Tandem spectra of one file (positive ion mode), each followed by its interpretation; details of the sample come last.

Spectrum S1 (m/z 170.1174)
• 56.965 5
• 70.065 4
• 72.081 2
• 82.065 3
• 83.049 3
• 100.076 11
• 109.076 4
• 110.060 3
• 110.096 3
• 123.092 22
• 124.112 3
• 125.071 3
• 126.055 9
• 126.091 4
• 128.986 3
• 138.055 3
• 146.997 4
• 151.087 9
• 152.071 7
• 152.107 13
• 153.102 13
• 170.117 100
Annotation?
C9H16NO2+; most likely C9H15NO2 as [M+H]+. No structure assigned. Eluted at 21 s.

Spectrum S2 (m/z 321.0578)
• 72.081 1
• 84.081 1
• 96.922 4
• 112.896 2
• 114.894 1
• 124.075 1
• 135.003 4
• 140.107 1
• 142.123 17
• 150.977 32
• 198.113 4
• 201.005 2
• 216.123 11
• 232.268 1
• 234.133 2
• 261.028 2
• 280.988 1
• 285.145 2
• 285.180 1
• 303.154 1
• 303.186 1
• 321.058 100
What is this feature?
Reads as inorganic or metal-containing ion. This scan alone may not settle the call. Eluted at 16 s.

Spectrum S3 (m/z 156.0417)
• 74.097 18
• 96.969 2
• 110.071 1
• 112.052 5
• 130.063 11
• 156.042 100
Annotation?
Reads as inorganic or metal-containing ion. This scan alone may not settle the call. Eluted at 14 s.

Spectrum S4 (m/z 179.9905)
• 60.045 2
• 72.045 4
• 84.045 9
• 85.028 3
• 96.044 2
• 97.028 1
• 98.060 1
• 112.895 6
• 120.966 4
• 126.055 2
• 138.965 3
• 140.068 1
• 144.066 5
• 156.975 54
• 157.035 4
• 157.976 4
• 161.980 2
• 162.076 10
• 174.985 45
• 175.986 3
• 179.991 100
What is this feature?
Reads as inorganic or metal-containing ion. This scan alone may not settle the call. Eluted at 14 s.

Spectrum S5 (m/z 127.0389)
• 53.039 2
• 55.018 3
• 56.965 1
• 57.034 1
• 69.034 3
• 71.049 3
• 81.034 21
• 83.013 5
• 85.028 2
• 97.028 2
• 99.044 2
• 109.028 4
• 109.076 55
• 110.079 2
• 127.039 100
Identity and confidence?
The ion is C6H7O3+. Eluted at 22 s.

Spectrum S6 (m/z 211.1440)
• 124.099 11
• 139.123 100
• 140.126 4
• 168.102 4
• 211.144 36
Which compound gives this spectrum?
C11H19N2O2+; most likely C11H18N2O2 as [M+H]+. No structure assigned. Eluted at 20 s.
Peak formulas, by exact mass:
  211.144 C11H19N2O2+ precursor
  168.102 C9H14NO2+ loss of C2H5N
  139.123 C8H15N2+ loss of C3H4O2

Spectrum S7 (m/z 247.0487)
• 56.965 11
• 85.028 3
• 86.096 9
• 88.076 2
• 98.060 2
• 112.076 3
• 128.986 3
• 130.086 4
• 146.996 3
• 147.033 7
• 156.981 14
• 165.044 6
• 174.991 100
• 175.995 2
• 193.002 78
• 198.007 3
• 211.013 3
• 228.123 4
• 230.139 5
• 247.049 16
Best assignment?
Reads as metal adduct ion. Eluted at 23 s.

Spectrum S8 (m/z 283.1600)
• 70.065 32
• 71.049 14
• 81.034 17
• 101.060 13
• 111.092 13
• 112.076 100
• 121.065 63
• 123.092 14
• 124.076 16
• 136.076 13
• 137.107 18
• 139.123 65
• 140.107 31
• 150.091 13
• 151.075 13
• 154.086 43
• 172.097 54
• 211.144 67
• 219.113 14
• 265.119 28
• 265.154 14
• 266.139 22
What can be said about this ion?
By mass alone: 150.091 C9H12NO+, 140.107 C8H14NO+, 139.123 C8H15N2+, 137.107 C8H13N2+, 136.076 C8H10NO+, 124.076 C7H10NO+, 123.092 C7H11N2+, 112.076 C6H10NO+, 111.092 C6H11N2+, 81.034 C5H5O+, 71.049 C4H7O+, 70.065 C4H8N+. Commonly read as 70.065 (proline immonium), though other structures fit. Eluted at 26 s.

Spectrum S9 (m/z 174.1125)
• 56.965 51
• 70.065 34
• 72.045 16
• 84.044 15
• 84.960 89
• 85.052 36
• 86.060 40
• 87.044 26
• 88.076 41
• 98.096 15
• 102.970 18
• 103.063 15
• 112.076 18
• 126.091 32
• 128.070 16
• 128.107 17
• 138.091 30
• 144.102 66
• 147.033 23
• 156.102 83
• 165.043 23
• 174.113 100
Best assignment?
C8H16NO3+; most likely C8H15NO3 as [M+H]+. No structure assigned. Eluted at 26 s.
Peak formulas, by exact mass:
  174.113 C8H16NO3+ precursor
  156.102 C8H14NO2+ loss of H2O
  144.102 C7H14NO2+ loss of CH2O
  138.091 C8H12NO+ loss of 2 H2O
  128.107 C7H14NO+ loss of CH2O2
  128.070 C6H10NO2+ loss of C2H6O
  126.091 C7H12NO+ loss of CH4O2
  112.076 C6H10NO+ loss of C2H6O2
  98.096 C6H12N+ loss of C2H4O3
  88.076 C4H10NO+ loss of C4H6O2
  87.044 C4H7O2+ loss of C4H9NO
  86.060 C4H8NO+ loss of C4H8O2
  84.044 C4H6NO+ loss of C4H10O2
  72.045 C3H6NO+
  70.065 C4H8N+

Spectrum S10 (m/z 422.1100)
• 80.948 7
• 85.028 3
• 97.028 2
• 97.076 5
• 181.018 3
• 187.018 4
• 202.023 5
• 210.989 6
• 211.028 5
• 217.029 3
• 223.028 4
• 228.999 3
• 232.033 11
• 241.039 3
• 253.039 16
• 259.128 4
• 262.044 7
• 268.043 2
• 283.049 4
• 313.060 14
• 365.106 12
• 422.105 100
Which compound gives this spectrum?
By mass alone: 97.076 C5H9N2+, 97.028 C5H5O2+, 85.028 C4H5O2+. Eluted at 19 s.

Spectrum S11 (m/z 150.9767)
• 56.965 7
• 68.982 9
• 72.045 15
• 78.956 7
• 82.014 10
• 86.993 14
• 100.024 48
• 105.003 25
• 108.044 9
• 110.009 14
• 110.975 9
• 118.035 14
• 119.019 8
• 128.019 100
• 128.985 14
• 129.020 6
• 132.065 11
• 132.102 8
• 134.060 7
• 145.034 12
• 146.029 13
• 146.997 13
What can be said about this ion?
Not annotated. Eluted at 17 s.

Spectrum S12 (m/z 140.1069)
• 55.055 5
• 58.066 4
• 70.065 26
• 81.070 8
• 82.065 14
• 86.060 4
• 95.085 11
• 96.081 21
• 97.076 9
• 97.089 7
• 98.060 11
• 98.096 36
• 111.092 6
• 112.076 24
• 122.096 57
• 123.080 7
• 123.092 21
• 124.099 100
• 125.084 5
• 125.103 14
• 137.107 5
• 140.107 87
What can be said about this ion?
C8H14NO+; most likely C8H13NO as [M+H]+. No structure assigned. Eluted at 26 s.
Peak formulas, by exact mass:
  140.107 C8H14NO+ precursor
  123.080 C8H11O+ loss of NH3
  122.096 C8H12N+ loss of H2O
  112.076 C6H10NO+ loss of C2H4
  98.096 C6H12N+ loss of C2H2O
  98.060 C5H8NO+ loss of C3H6
  96.081 C6H10N+ loss of C2H4O
  95.085 C7H11+ loss of CH3NO
  86.060 C4H8NO+ loss of C4H6
  82.065 C5H8N+ loss of C3H6O
  81.070 C6H9+ loss of C2H5NO
  70.065 C4H8N+ loss of C4H6O
  58.066 C3H8N+ loss of C5H6O
  55.055 C4H7+ loss of C4H7NO

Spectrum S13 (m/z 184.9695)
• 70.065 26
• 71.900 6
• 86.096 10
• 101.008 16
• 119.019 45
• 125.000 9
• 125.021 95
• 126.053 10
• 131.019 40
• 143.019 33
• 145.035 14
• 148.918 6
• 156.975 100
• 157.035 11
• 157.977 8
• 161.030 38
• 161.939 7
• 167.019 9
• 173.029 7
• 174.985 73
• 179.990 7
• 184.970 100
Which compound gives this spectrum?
Neutral losses: CO to 156.975. Eluted at 14 s.

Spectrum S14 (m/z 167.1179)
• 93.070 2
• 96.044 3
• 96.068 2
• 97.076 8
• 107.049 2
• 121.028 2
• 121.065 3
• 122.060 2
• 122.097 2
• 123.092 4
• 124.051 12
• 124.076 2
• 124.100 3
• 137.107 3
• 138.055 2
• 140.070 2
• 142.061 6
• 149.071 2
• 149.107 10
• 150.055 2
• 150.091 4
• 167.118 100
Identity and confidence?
C9H15N2O+; most likely C9H14N2O as [M+H]+. No structure assigned. Eluted at 25 s.
Peak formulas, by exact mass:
  167.118 C9H15N2O+ precursor
  150.091 C9H12NO+ loss of NH3
  149.107 C9H13N2+ loss of H2O
  137.107 C8H13N2+ loss of CH2O
  124.076 C7H10NO+ loss of C2H5N
  123.092 C7H11N2+ loss of C2H4O
  122.097 C8H12N+ loss of CH3NO
  122.060 C7H8NO+ loss of C2H7N
  121.065 C8H9O+ loss of CH6N2
  107.049 C7H7O+ loss of C2H8N2
  97.076 C5H9N2+ loss of C4H6O
  96.044 C5H6NO+ loss of C4H9N
  93.070 C7H9+ loss of C2H6N2O

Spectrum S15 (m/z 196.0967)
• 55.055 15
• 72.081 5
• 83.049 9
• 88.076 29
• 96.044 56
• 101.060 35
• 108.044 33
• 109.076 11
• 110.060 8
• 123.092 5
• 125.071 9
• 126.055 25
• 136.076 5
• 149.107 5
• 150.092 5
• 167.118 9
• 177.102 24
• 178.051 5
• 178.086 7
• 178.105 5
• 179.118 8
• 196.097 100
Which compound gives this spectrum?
C10H14NO3+; most likely C10H13NO3 as [M+H]+. No structure assigned. Eluted at 24 s.
Peak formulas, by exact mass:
  196.097 C10H14NO3+ precursor
  178.086 C10H12NO2+ loss of H2O
  150.092 C9H12NO+ loss of CH2O2
  136.076 C8H10NO+ loss of C2H4O2
  126.055 C6H8NO2+ loss of C4H6O
  110.060 C6H8NO+ loss of C4H6O2
  108.044 C6H6NO+ loss of C4H8O2
  101.060 C5H9O2+ loss of C5H5NO
  96.044 C5H6NO+
  88.076 C4H10NO+
  83.049 C5H7O+
  72.081 C4H10N+
  55.055 C4H7+
Possible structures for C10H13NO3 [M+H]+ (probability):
  CC(CN=Cc1ccco1)CC(=O)O (in silico), p=5%
  Formoxazine, CC(C)C1Cn2ccc(O)c2C(=O)O1, p=4%
  CC(CCN=Cc1ccco1)C(=O)O (in silico), p=4%
  other, p=87%

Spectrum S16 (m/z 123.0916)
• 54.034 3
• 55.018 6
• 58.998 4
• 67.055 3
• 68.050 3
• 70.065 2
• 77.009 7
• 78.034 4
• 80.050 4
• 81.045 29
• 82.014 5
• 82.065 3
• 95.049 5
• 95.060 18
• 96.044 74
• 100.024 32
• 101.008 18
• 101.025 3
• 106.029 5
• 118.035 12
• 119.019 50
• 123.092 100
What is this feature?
C7H11N2+; most likely C7H10N2 as [M+H]+. No structure assigned. Eluted at 18 s.

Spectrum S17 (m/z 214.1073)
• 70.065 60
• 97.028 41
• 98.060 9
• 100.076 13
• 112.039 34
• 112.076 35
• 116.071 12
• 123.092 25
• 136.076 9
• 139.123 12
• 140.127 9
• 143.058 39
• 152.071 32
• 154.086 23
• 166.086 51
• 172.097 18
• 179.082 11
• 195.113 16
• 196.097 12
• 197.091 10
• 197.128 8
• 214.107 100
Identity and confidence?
C10H16NO4+; most likely C10H15NO4 as [M+H]+. No structure assigned. Eluted at 20 s.
Peak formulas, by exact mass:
  214.107 C10H16NO4+ precursor
  196.097 C10H14NO3+ loss of H2O
  172.097 C8H14NO3+ loss of C2H2O
  166.086 C9H12NO2+ loss of CH4O2
  154.086 C8H12NO2+ loss of C2H4O2
  152.071 C8H10NO2+ loss of C2H6O2
  136.076 C8H10NO+ loss of C2H6O3
  116.071 C5H10NO2+ loss of C5H6O2
  112.076 C6H10NO+
  112.039 C5H6NO2+
  100.076 C5H10NO+
  98.060 C5H8NO+
  97.028 C5H5O2+
  70.065 C4H8N+
Possible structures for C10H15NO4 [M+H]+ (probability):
  CC(=O)C=CC(=O)NC(C(=O)O)C(C)C (in silico), p=11%
  2-(2,3-dihydrofuran-4-carbonylamino)-3-methylbutanoic acid, CC(C)C(NC(=O)C1=COCC1)C(=O)O, p=4%
  other, p=85%

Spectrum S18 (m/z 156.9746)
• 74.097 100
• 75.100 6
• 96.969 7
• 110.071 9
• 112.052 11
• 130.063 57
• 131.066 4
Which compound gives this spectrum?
No annotation. Eluted at 14 s.

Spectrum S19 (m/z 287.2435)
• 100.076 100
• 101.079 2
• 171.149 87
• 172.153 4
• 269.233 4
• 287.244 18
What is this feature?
Likely N1,N12-Diacetylspermine, CC(=O)NCCCNCCCCNCCCNC(C)=O (C14H30N4O2, [M+H]+). Likely class: Carboximidic acids and derivatives. Eluted at 18 s.
Peak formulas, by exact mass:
  287.244 C14H31N4O2+ precursor
  269.233 C14H29N4O+ loss of H2O
  171.149 C9H19N2O+ (*CCCCNCCCNC(C)=O)
  100.076 C5H10NO+ (*CCCNC(C)=O)
Possible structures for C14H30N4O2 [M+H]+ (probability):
  N1,N12-Diacetylspermine, CC(=O)NCCCNCCCCNCCCNC(C)=O, p=73%
  other, p=27%

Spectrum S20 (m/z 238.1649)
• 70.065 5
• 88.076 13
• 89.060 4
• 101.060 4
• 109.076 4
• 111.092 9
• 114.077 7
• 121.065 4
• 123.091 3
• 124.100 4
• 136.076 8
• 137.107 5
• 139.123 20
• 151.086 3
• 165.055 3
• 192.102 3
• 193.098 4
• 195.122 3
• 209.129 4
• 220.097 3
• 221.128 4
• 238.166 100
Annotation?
Best ion formula, uncertain: C10H24NO5+. This spectrum alone may not be enough to confirm it. Eluted at 27 s.

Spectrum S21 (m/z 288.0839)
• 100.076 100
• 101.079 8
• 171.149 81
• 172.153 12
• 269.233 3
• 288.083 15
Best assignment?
By mass alone: 100.076 C5H10NO+. Eluted at 16 s.

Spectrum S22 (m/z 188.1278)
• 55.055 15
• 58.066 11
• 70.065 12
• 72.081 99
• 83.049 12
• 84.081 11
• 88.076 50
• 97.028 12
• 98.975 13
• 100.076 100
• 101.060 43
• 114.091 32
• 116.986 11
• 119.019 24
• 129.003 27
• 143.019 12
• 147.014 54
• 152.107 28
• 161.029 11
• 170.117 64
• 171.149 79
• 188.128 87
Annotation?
C9H18NO3+; most likely C9H17NO3 as [M+H]+. No structure assigned. Eluted at 18 s.
Peak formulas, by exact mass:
  188.128 C9H18NO3+ precursor
  170.117 C9H16NO2+ loss of H2O
  152.107 C9H14NO+ loss of 2 H2O
  114.091 C6H12NO+ loss of C3H6O2
  101.060 C5H9O2+ loss of C4H9NO
  100.076 C5H10NO+ loss of C4H8O2
  97.028 C5H5O2+ loss of C4H13NO
  88.076 C4H10NO+
  84.081 C5H10N+
  83.049 C5H7O+
  72.081 C4H10N+
  70.065 C4H8N+
  58.066 C3H8N+
  55.055 C4H7+

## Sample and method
Organism or sample type: Homo sapiens
Instrument: Q Exactive
Extract: 80% methanol
Material: saliva
Time: 19:00 h
Dataset: SEED - Saliva Dataset
